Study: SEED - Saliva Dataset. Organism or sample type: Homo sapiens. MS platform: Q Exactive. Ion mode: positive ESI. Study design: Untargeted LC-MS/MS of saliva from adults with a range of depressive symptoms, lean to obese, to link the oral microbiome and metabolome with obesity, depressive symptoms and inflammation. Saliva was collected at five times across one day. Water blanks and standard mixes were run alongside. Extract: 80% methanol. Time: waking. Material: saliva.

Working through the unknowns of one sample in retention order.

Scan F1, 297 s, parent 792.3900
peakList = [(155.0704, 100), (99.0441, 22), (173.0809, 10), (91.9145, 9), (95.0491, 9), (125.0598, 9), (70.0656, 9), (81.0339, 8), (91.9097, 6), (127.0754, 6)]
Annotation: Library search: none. No confident formula. Small ions: 173.0809 C8H13O4+, 155.0704 C8H11O3+, 127.0754 C7H11O2+, 125.0598 C7H9O2+, 99.0441 C5H7O2+, 95.0491 C6H7O+, 81.0339 C5H5O+, 70.0656 C4H8N+.

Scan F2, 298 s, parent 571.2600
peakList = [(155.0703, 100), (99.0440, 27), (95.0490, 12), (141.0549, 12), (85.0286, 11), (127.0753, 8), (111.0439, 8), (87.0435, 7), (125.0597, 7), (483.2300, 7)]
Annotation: C24H43O15+; most likely C24H42O15 as [M+H]+. No structure assigned.
Ranked candidates for C24H44O16 [M+H-H2O]+: COCC1OC(OC2C(COC)OC(OC3C(COC)OC(O)C(OC)C3O)C(OC)C2O)C(OC)C(O)C1O: 14% | COCC1OC(OC2C(COC)OC(OC3C(COC)OC(O)C(O)C3OC)C(O)C2OC)C(O)C(OC)C1O: 6% | COC1C(O)OC(CO)C(OC2OC(CO)C(OC3OC(CO)C(O)C(OC)C3OC)C(OC)C2OC)C1OC: 4% | none of these: 76%
Annotated peaks: m/z 85.0286 C4H5O2+ | m/z 87.0435 C4H7O2+ | m/z 95.0490 C6H7O+ | m/z 99.0440 C5H7O2+ | m/z 111.0439 C6H7O2+ | m/z 125.0597 C7H9O2+ | m/z 127.0753 C7H11O2+ | m/z 141.0549 C7H9O3+ | m/z 155.0703 C8H11O3+

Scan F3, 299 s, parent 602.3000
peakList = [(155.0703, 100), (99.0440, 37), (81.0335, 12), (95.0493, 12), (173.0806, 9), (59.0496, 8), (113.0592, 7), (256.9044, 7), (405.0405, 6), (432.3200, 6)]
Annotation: C25H48NO15+; most likely C25H44O15 as [M+NH4]+. No structure assigned. A better scan would help confirm this.
Annotated peaks: m/z 59.0496 C3H7O+ | m/z 81.0335 C5H5O+ | m/z 95.0493 C6H7O+ | m/z 99.0440 C5H7O2+ | m/z 113.0592 C6H9O2+ | m/z 155.0703 C8H11O3+ | m/z 173.0806 C8H13O4+
